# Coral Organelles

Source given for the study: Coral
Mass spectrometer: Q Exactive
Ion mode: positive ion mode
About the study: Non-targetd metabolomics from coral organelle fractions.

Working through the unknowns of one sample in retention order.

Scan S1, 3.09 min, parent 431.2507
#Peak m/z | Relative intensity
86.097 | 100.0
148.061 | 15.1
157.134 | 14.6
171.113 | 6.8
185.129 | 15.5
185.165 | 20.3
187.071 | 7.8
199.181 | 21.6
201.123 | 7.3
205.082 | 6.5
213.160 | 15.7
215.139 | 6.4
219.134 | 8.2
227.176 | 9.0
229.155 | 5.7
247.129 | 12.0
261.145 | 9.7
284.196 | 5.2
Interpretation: C19H35N4O7+; most likely C19H34N4O7 as [M+H]+. No structure assigned.
Peaks: 86.097 C5H12N+ | 148.061 C5H10NO4+ | 157.134 C8H17N2O+ | 171.113 C8H15N2O2+ | 185.129 C9H17N2O2+ | 185.165 C10H21N2O+ | 187.071 C7H11N2O4+ | 199.181 C11H23N2O+ | 201.123 C9H17N2O3+ | 205.082 C7H13N2O5+ | 213.160 C11H21N2O2+ | 215.139 C10H19N2O3+ | 219.134 C9H19N2O4+ | 227.176 C12H23N2O2+ | 229.155 C11H21N2O3+ | 247.129 C10H19N2O5+ | 261.145 C11H21N2O5+

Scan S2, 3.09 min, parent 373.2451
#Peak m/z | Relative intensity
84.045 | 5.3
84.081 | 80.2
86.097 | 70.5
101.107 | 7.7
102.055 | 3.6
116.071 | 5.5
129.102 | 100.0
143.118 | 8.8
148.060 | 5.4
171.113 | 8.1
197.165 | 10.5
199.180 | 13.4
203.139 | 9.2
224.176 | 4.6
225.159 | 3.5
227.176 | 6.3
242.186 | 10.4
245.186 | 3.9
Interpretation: C17H33N4O5+; most likely C17H32N4O5 as [M+H]+. No structure assigned.
Peaks: 84.045 C4H6NO+ | 84.081 C5H10N+ | 86.097 C5H12N+ | 101.107 C5H13N2+ | 116.071 C5H10NO2+ | 129.102 C6H13N2O+ | 143.118 C7H15N2O+ | 148.060 C5H10NO4+ | 171.113 C8H15N2O2+ | 197.165 C11H21N2O+ | 199.180 C11H23N2O+ | 203.139 C9H19N2O3+ | 224.176 C12H22N3O+ | 227.176 C12H23N2O2+ | 242.186 C12H24N3O2+

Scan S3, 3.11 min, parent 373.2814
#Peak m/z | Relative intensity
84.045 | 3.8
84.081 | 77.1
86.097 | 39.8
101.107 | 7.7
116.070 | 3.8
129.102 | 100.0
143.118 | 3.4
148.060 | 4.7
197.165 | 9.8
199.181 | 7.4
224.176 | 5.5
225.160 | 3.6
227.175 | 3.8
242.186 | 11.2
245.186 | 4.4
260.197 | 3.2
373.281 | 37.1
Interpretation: Tentatively Leu-Lys-Leu, CC(C)CC(N)C(=O)NC(CCCCN)C(=O)NC(CC(C)C)C(=O)O or a related isomer (C18H36N4O4, [M+H]+).
Peaks: 84.081 C5H10N+ | 86.097 C5H12N+ | 101.107 C5H13N2+ | 129.102 C6H13N2O+ | 148.060 C5H10NO4+ | 197.165 C11H21N2O+ | 199.181 C11H23N2O+ | 224.176 C12H22N3O+ | 242.186 C12H24N3O2+ | 245.186 C12H25N2O3+ | 373.281 C18H37N4O4+ (precursor)

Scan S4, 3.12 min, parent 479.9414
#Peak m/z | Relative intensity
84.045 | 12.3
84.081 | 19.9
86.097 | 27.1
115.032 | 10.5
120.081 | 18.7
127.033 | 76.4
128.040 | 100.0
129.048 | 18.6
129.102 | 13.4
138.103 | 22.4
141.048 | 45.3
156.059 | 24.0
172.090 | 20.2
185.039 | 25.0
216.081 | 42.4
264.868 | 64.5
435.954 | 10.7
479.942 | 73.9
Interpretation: Fragments with one fitting formula: 138.103 C7H12N3+, 129.102 C6H13N2O+, 120.081 C8H10N+, 86.097 C5H12N+, 84.081 C5H10N+, 84.045 C4H6NO+. Often a marker: 120.081 (phenylalanine immonium), 86.097 (leucine or isoleucine immonium), 84.081 (lysine or pipecolate immonium); isomers are possible. Formula: undetermined. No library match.

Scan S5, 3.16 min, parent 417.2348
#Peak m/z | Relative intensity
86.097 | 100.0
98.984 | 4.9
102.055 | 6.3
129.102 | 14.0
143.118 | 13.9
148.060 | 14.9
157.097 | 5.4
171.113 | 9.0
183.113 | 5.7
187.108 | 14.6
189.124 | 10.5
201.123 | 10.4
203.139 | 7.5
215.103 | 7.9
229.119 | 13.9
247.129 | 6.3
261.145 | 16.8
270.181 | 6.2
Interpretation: C18H33N4O7+; most likely C18H32N4O7 as [M+H]+. No structure assigned.
Peaks: 86.097 C5H12N+ | 102.055 C4H8NO2+ | 129.102 C6H13N2O+ | 143.118 C7H15N2O+ | 148.060 C5H10NO4+ | 157.097 C7H13N2O2+ | 171.113 C8H15N2O2+ | 183.113 C9H15N2O2+ | 187.108 C8H15N2O3+ | 189.124 C8H17N2O3+ | 201.123 C9H17N2O3+ | 203.139 C9H19N2O3+ | 215.103 C9H15N2O4+ | 229.119 C10H17N2O4+ | 247.129 C10H19N2O5+ | 261.145 C11H21N2O5+ | 270.181 C13H24N3O3+

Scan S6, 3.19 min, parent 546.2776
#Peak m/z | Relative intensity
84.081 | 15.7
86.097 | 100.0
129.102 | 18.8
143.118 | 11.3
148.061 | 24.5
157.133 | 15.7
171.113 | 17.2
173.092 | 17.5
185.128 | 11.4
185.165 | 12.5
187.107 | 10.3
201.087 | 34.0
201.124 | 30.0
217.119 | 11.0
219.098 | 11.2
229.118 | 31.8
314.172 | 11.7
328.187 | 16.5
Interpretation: Best ion formula, uncertain: C23H40N5O10+.
Peaks: 84.081 C5H10N+ | 86.097 C5H12N+ | 129.102 C6H13N2O+ | 143.118 C7H15N2O+ | 148.061 C5H10NO4+ | 157.133 C8H17N2O+ | 171.113 C8H15N2O2+ | 173.092 C7H13N2O3+ | 185.128 C9H17N2O2+ | 185.165 C10H21N2O+ | 187.107 C8H15N2O3+ | 201.087 C8H13N2O4+ | 201.124 C9H17N2O3+ | 217.119 C9H17N2O4+ | 219.098 C8H15N2O5+ | 229.118 C10H17N2O4+ | 314.172 C14H24N3O5+ | 328.187 C15H26N3O5+

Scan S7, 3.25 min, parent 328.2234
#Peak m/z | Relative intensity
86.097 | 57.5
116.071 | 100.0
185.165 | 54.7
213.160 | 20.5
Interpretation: Tentatively Leu-Val-Pro, CC(C)CC(N)C(=O)NC(C(=O)N1CCCC1C(=O)O)C(C)C or a related isomer (C16H29N3O4, [M+H]+).
Peaks: 86.097 C5H12N+ | 116.071 C5H10NO2+ | 185.165 C10H21N2O+ | 213.160 C11H21N2O2+
Ranked candidates for C16H29N3O4 [M+H]+: Ile-Val-Pro, CCC(C)C(N)C(=O)NC(C(=O)N1CCCC1C(=O)O)C(C)C 10% | Val-Ile-Pro, CCC(C)C(NC(=O)C(N)C(C)C)C(=O)N1CCCC1C(=O)O 8% | Leu-Val-Pro, CC(C)CC(N)C(=O)NC(C(=O)N1CCCC1C(=O)O)C(C)C 6% | Val-Leu-Pro, CC(C)CC(NC(=O)C(N)C(C)C)C(=O)N1CCCC1C(=O)O 4% | something else 72%

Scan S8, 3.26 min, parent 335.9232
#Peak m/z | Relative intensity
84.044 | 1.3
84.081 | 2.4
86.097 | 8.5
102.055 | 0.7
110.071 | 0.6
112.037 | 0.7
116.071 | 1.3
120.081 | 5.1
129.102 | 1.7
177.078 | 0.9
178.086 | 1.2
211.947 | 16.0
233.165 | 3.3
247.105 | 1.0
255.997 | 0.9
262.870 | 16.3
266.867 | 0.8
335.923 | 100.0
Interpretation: C10H12Br2NO2+; most likely C10H11Br2NO2 as [M+H]+. No structure assigned.
Peaks: 84.044 C4H6NO+ | 84.081 C5H10N+ | 102.055 C4H8NO2+ | 116.071 C5H10NO2+ | 120.081 C8H10N+ | 178.086 C10H12NO2+ | 211.947 C8H5BrO2+• | 255.997 C10H11BrNO2+ (loss of HBr) | 262.870 C7H5Br2O+ (loss of C3H7NO) | 335.923 C10H12Br2NO2+ (precursor)
Ranked candidates for C10H11Br2NO2 [M+H]+: CN(C)C(=O)Cc1cc(Br)c(O)c(Br)c1 (in silico) 15% | something else 85%

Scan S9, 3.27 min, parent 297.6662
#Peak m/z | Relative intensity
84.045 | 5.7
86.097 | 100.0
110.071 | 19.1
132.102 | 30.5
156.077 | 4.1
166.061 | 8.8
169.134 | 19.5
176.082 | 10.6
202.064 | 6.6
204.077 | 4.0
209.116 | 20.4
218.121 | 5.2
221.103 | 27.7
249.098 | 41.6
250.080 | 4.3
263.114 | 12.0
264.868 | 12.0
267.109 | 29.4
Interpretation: Fragments with one fitting formula: 86.097 C5H12N+, 84.045 C4H6NO+. Often a marker: 86.097 (leucine or isoleucine immonium); isomers are possible. Formula: undetermined. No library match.

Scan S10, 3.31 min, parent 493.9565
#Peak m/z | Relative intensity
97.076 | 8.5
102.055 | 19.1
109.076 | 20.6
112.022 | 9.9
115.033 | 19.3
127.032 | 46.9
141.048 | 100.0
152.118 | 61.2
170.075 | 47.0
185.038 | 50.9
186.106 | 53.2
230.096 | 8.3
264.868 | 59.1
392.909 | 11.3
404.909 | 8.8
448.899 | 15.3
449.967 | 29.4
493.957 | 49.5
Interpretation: Losses from the precursor: CO2 to 449.967, C2H7N to 448.899. Fragments with one fitting formula: 152.118 C8H14N3+, 109.076 C6H9N2+, 102.055 C4H8NO2+, 97.076 C5H9N2+. Formula: undetermined. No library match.

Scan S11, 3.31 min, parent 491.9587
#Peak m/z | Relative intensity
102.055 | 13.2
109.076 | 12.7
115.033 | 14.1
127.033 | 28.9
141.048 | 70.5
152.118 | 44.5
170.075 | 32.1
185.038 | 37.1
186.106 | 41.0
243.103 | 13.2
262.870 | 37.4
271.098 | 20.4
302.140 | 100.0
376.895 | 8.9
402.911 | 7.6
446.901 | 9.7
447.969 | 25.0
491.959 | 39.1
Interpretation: Losses from the precursor: CO2 to 447.969. Fragments with one fitting formula: 152.118 C8H14N3+, 109.076 C6H9N2+, 102.055 C4H8NO2+. Formula: undetermined. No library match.

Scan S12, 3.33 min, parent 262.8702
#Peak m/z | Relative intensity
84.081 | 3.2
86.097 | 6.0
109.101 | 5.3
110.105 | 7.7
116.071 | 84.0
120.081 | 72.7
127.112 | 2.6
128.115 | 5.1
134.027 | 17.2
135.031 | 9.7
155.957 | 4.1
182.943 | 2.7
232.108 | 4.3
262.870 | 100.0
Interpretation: Formula: undetermined. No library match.

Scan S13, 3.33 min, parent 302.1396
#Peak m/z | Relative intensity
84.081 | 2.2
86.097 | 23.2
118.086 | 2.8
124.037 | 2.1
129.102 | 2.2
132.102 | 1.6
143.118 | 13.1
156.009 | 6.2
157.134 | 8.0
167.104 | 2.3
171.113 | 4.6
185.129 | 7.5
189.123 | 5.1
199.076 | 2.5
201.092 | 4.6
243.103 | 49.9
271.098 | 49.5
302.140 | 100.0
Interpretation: C12H25NNaO4S+; most likely C12H25NO4S as [M+Na]+. No structure assigned. This ion alone may not settle the call.
Peaks: 84.081 C5H10N+ | 86.097 C5H12N+ | 118.086 C5H12NO2+ | 124.037 C4H7NNaO2+ | 167.104 C8H16NaO2+ | 199.076 C8H16NaO2S+ | 201.092 C8H18NaO2S+ | 243.103 C10H20NaO3S+ (loss of C2H5NO) | 271.098 C11H20NaO4S+ (loss of CH5N) | 302.140 C12H25NNaO4S+ (precursor)

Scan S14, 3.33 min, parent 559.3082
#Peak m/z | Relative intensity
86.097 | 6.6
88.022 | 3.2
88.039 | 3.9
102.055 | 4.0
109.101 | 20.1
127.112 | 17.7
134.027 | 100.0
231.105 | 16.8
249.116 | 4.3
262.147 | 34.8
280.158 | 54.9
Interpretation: The ion at 280.158 would be the monomer if this is a proton-bound dimer. Fragments with one fitting formula: 127.112 C8H15O+, 109.101 C8H13+, 86.097 C5H12N+. Formula: undetermined. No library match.

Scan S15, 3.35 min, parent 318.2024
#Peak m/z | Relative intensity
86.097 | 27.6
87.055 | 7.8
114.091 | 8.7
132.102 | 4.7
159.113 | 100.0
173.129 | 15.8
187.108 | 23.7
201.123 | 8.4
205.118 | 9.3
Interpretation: C14H28N3O5+; most likely C14H27N3O5 as [M+H]+. No structure assigned. Class: Carboxylic acids and derivatives.
Peaks: 86.097 C5H12N+ | 87.055 C3H7N2O+ | 114.091 C6H12NO+ | 132.102 C6H14NO2+ | 159.113 C7H15N2O2+ | 173.129 C8H17N2O2+ | 187.108 C8H15N2O3+ | 201.123 C9H17N2O3+ | 205.118 C8H17N2O4+
Ranked candidates for C14H27N3O5 [M+H]+: Ser-Val-Leu, CC(C)CC(NC(=O)C(NC(=O)C(N)CO)C(C)C)C(=O)O 25% | Ser-Val-Ile, CCC(C)C(NC(=O)C(NC(=O)C(N)CO)C(C)C)C(=O)O 12% | something else 63%

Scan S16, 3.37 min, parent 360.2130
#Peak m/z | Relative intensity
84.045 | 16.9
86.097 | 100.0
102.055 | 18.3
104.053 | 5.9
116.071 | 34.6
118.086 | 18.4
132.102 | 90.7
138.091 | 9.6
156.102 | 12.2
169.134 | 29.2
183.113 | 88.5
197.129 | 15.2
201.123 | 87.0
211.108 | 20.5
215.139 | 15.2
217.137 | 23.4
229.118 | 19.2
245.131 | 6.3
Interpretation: Tentatively Glu-Val-Ile, CCC(C)C(NC(=O)C(NC(=O)C(N)CCC(=O)O)C(C)C)C(=O)O or a related isomer (C16H29N3O6, [M+H]+).
Peaks: 84.045 C4H6NO+ | 86.097 C5H12N+ | 102.055 C4H8NO2+ | 116.071 C5H10NO2+ | 118.086 C5H12NO2+ | 132.102 C6H14NO2+ | 138.091 C8H12NO+ | 156.102 C8H14NO2+ | 169.134 C9H17N2O+ | 183.113 C9H15N2O2+ | 197.129 C10H17N2O2+ | 201.123 C9H17N2O3+ | 211.108 C10H15N2O3+ | 215.139 C10H19N2O3+ | 229.118 C10H17N2O4+
Ranked candidates for C16H29N3O6 [M+H]+: Glu-Val-Ile, CCC(C)C(NC(=O)C(NC(=O)C(N)CCC(=O)O)C(C)C)C(=O)O 25% | Glu-Val-Leu, CC(C)CC(NC(=O)C(NC(=O)C(N)CCC(=O)O)C(C)C)C(=O)O 13% | something else 62%

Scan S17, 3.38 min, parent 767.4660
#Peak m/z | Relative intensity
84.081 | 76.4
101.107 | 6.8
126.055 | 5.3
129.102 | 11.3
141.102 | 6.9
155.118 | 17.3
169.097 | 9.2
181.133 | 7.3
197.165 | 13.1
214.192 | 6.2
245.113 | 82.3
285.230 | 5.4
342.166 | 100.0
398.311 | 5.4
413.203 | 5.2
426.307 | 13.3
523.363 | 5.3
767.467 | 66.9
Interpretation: C36H63N8O10+; most likely C36H62N8O10 as [M+H]+. No structure assigned.
Peaks: 84.081 C5H10N+ | 101.107 C5H13N2+ | 126.055 C6H8NO2+ | 129.102 C6H13N2O+ | 141.102 C7H13N2O+ | 155.118 C8H15N2O+ | 169.097 C8H13N2O2+ | 181.133 C10H17N2O+ | 197.165 C11H21N2O+ | 214.192 C11H24N3O+ | 245.113 C10H17N2O5+ | 342.166 C15H24N3O6+ | 523.363 C30H51O7+ | 767.467 C36H63N8O10+ (precursor)

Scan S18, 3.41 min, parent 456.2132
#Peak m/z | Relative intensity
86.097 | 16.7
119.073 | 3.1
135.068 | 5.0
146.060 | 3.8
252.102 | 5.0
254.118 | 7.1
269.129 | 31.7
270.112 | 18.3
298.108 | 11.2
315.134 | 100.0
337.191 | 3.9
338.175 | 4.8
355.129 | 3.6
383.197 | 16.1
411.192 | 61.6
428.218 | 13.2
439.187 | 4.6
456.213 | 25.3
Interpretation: Tentatively Renieramide, CC(C)CC1NC(=O)C(N)Cc2ccc(O)c(c2)Oc2ccc(cc2)CC(C(=O)O)NC1=O or a related isomer (C24H29N3O6, [M+H]+).
Peaks: 86.097 C5H12N+ | 252.102 C16H14NO2+ | 254.118 C16H16NO2+ | 269.129 C16H17N2O2+ | 270.112 C16H16NO3+ | 298.108 C17H16NO4+ | 315.134 C17H19N2O4+ | 338.175 C21H24NO3+ | 383.197 C22H27N2O4+ (loss of C2H3NO2) | 411.192 C23H27N2O5+ (loss of CH3NO) | 428.218 C23H30N3O5+ (loss of CO) | 439.187 C24H27N2O6+ (loss of NH3) | 456.213 C24H30N3O6+ (precursor)
Ranked candidates for C24H29N3O6 [M+H]+: Renieramide, CC(C)CC1NC(=O)C(N)Cc2ccc(O)c(c2)Oc2ccc(cc2)CC(C(=O)O)NC1=O 52% | something else 48%

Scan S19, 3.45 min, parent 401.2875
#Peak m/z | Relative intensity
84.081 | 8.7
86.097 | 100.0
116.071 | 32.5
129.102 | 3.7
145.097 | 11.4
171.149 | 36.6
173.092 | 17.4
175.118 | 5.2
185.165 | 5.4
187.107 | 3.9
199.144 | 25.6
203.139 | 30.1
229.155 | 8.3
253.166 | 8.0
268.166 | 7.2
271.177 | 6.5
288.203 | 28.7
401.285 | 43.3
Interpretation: [M+H]+ of C18H36N6O4; probably isoleucylleucylarginine, CCC(C)C(N)C(=O)NC(CC(C)C)C(=O)NC(CCCN=C(N)N)C(=O)O or a near isomer. Class: Polypeptides.
Peaks: 84.081 C5H10N+ | 86.097 C5H12N+ | 116.071 C5H10NO2+ | 145.097 C6H13N2O2+ | 171.149 C9H19N2O+ | 173.092 C7H13N2O3+ | 175.118 C6H15N4O2+ | 185.165 C10H21N2O+ | 199.144 C10H19N2O2+ | 203.139 C9H19N2O3+ | 229.155 C11H21N2O3+ | 253.166 C12H21N4O2+ | 268.166 C13H22N3O3+ | 271.177 C12H23N4O3+ | 288.203 C12H26N5O3+ | 401.285 C18H37N6O4+ (precursor)

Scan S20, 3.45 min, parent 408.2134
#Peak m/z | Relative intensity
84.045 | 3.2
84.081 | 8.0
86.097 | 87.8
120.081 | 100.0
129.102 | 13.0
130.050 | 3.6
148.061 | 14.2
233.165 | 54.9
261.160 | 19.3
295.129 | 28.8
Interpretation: C20H30N3O6+; most likely C20H29N3O6 as [M+H]+. No structure assigned.
Peaks: 84.081 C5H10N+ | 86.097 C5H12N+ | 120.081 C8H10N+ | 129.102 C6H13N2O+ | 148.061 C5H10NO4+ | 233.165 C14H21N2O+ | 261.160 C15H21N2O2+ | 295.129 C14H19N2O5+
Ranked candidates for C20H29N3O6 [M+H]+: Leu-Phe-Glu, CC(C)CC(N)C(=O)NC(Cc1ccccc1)C(=O)NC(CCC(=O)O)C(=O)O 28% | Ile-Phe-Glu, CCC(C)C(N)C(=O)NC(Cc1ccccc1)C(=O)NC(CCC(=O)O)C(=O)O 17% | something else 55%

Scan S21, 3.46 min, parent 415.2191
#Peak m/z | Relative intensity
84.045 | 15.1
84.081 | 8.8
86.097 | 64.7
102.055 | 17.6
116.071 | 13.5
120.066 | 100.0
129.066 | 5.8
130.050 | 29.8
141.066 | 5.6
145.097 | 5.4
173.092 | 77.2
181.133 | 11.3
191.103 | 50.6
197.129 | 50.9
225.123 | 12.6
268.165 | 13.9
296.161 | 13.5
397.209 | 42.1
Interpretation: C18H31N4O7+; most likely C18H30N4O7 as [M+H]+. No structure assigned. Class: Polypeptides.
Peaks: 84.045 C4H6NO+ | 84.081 C5H10N+ | 86.097 C5H12N+ | 102.055 C4H8NO2+ | 116.071 C5H10NO2+ | 120.066 C4H10NO3+ | 129.066 C5H9N2O2+ | 130.050 C5H8NO3+ | 141.066 C6H9N2O2+ | 145.097 C6H13N2O2+ | 173.092 C7H13N2O3+ | 181.133 C10H17N2O+ | 191.103 C7H15N2O4+ | 197.129 C10H17N2O2+ | 225.123 C11H17N2O3+ | 268.165 C13H22N3O3+ | 296.161 C14H22N3O4+ | 397.209 C18H29N4O6+ (loss of H2O)

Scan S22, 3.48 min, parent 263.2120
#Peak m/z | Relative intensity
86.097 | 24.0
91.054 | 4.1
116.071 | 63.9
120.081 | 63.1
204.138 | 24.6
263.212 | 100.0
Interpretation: Losses from the precursor: C3H9N to 204.138. Fragments with one fitting formula: 120.081 C8H10N+, 91.054 C7H7+, 86.097 C5H12N+. Often a marker: 120.081 (phenylalanine immonium), 86.097 (leucine or isoleucine immonium); isomers are possible. Formula: undetermined. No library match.

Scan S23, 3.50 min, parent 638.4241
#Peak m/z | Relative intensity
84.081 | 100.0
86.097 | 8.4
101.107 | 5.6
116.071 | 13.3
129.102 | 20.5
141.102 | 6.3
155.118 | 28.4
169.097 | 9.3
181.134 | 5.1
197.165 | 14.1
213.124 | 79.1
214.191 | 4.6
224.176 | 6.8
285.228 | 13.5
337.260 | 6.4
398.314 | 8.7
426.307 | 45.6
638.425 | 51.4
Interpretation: C31H56N7O7+; most likely C31H55N7O7 as [M+H]+. No structure assigned.
Peaks: 84.081 C5H10N+ | 86.097 C5H12N+ | 101.107 C5H13N2+ | 116.071 C5H10NO2+ | 129.102 C6H13N2O+ | 141.102 C7H13N2O+ | 155.118 C8H15N2O+ | 169.097 C8H13N2O2+ | 181.134 C10H17N2O+ | 197.165 C11H21N2O+ | 213.124 C10H17N2O3+ | 214.191 C11H24N3O+ | 224.176 C12H22N3O+ | 285.228 C14H29N4O2+ | 337.260 C18H33N4O2+ | 426.307 C21H40N5O4+ | 638.425 C31H56N7O7+ (precursor)

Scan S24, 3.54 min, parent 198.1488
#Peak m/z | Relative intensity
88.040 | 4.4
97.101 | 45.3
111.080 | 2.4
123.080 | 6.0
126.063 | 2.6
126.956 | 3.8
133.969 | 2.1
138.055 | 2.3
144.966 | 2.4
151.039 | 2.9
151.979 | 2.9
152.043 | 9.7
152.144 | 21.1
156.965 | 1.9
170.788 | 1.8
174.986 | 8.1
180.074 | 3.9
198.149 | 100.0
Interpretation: C11H20NO2+; most likely C11H19NO2 as [M+H]+. No structure assigned.
Peaks: 88.040 C3H6NO2+ | 97.101 C7H13+ | 111.080 C7H11O+ (loss of C4H9NO) | 123.080 C8H11O+ (loss of C3H9NO) | 152.144 C10H18N+ (loss of CH2O2) | 198.149 C11H20NO2+ (precursor)

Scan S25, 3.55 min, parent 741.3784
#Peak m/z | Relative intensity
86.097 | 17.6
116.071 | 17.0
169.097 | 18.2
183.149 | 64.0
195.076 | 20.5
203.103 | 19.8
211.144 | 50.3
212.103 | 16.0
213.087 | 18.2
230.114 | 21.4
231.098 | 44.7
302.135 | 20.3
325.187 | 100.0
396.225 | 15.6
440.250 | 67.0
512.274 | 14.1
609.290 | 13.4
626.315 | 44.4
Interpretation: Best ion formula, uncertain: C32H53N8O12+.
Peaks: 86.097 C5H12N+ | 116.071 C5H10NO2+ | 169.097 C8H13N2O2+ | 183.149 C10H19N2O+ | 195.076 C9H11N2O3+ | 203.103 C8H15N2O4+ | 211.144 C11H19N2O2+ | 212.103 C9H14N3O3+ | 213.087 C9H13N2O4+ | 230.114 C9H16N3O4+ | 231.098 C9H15N2O5+ | 302.135 C12H20N3O6+ | 325.187 C15H25N4O4+ | 396.225 C18H30N5O5+ | 626.315 C27H44N7O10+
